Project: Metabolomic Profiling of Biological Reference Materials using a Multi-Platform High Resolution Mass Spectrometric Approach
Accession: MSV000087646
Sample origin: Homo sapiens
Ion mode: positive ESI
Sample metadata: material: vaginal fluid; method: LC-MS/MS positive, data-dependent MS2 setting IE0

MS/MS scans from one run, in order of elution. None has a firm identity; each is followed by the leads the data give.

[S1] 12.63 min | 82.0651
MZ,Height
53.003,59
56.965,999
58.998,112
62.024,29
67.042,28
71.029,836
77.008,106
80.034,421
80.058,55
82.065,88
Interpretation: Composition C5H8N+; not identified further. Another ion of the same compound would help confirm this. Some main peaks are unassigned, so the spectrum may be mixed.

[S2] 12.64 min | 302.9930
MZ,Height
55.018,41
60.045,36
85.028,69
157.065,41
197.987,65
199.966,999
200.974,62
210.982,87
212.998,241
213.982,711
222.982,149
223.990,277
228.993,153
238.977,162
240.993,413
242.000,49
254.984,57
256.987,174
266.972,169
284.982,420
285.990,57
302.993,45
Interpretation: Fragment formulas: 284.982 C11H7Cl2N2O3+, 256.987 C10H7Cl2N2O2+, 240.993 C10H7Cl2N2O+, 213.982 C9H6Cl2NO+, 212.998 C9H7Cl2N2+, 199.966 C8H4Cl2NO+. C11H9Cl2N2O4+; most likely C11H8Cl2N2O4 as [M+H]+. No structure assigned.

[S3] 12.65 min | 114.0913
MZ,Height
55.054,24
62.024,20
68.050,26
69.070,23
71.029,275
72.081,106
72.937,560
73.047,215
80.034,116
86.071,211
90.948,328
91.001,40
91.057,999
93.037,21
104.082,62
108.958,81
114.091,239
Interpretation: Composition C6H12NO+; not identified further. Another ion of the same compound would help confirm this.

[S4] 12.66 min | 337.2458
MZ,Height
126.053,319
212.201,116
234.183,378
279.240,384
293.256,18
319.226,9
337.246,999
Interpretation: Fragment formulas: 279.240 C15H32N2NaO+, 234.183 C13H25NNaO+, 212.201 C13H26NO+, 126.053 C4H9NNaO2+. [M+Na]+ of C17H34N2O3, probably 2-[3-(decanoylamino)propyl-dimethylazaniumyl]acetate, CCCCCCCCCC(=O)NCCC[N+](C)(C)CC(=O)[O-].
Chance of each structure for C17H34N2O3 [M+Na]+: 2-[3-(decanoylamino)propyl-dimethylazaniumyl]acetate, CCCCCCCCCC(=O)NCCC[N+](C)(C)CC(=O)[O-] 72% | not listed 28%

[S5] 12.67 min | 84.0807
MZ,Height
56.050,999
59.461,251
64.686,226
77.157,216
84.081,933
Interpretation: C5H10N+; most likely C5H9N as [M+H]+. No structure assigned. A better scan would help confirm this.

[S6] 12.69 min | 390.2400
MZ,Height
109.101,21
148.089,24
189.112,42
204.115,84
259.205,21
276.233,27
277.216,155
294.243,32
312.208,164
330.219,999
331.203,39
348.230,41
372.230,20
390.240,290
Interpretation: Candidate ion formulas, none certain: C19H37NO5P+, score 0.53. The first would be C19H36NO5P as [M+H]+. If C19H37NO5P+: peaks explained: 348.230 C17H35NO4P+, 330.219 C17H33NO3P+, 277.216 C18H29O2+. Neutral losses: C2H4O2 to 330.219.

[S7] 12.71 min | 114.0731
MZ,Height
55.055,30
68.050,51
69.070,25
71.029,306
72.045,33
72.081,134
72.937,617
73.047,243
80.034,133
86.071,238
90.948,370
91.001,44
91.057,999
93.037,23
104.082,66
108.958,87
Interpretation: Unassigned.

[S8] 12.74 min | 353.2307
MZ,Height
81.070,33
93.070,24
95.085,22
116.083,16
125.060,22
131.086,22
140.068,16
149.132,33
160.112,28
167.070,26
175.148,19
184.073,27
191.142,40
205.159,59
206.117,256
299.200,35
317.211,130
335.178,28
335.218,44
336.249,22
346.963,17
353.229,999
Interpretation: Neutral losses: 2 H2O to 317.211, 3 H2O to 299.200. Small ions: 160.112 C11H14N+, 131.086 C10H11+, 125.060 C7H9O2+, 95.085 C7H11+, 93.070 C7H9+, 81.070 C6H9+.

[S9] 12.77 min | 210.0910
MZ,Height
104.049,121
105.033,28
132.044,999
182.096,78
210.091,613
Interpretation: Fragment formulas: 182.096 C13H12N+, 132.044 C8H6NO+, 104.049 C7H6N+. C14H12NO+; most likely C14H11NO as [M+H]+. No structure assigned.

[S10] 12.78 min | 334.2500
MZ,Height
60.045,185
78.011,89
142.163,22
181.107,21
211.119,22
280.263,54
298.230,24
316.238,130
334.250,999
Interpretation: Neutral losses: 2 H2O to 298.230. Small ions: 60.045 C2H6NO+.

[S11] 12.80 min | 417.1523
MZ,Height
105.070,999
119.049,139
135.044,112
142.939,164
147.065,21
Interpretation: Fragments: 119.049 C8H7O+, 105.070 C8H9+. C22H25O8+; most likely C22H24O8 as [M+H]+. No structure assigned.

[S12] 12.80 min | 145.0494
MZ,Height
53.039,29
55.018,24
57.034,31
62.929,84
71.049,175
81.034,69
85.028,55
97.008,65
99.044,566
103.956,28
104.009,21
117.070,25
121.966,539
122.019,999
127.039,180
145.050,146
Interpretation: Peaks explained: 127.039 C6H7O3+, 99.044 C5H7O2+, 81.034 C5H5O+, 71.049 C4H7O+. Composition C6H9O4+; not identified further. Some main peaks are unassigned, so the spectrum may be mixed.

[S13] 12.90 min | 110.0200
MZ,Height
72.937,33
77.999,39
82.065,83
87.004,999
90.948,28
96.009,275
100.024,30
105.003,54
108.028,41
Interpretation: Reads as magnesium adduct ion (MgC2H4N3O+).

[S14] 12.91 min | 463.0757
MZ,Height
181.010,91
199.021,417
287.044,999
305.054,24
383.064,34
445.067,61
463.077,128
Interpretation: Candidate ion formulas, none certain: C15H19N4O11S+, score 0.19. Neutral losses: C6H8O6 to 287.044.

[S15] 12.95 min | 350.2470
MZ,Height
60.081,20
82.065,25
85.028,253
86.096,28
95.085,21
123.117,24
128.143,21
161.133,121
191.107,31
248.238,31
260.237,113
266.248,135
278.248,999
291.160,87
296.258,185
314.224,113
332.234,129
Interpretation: Candidate ion formulas, none certain: C24H32NO+, score 0.88. The first would be C24H31NO as [M+H]+. Small ions: 161.133 C12H17+.
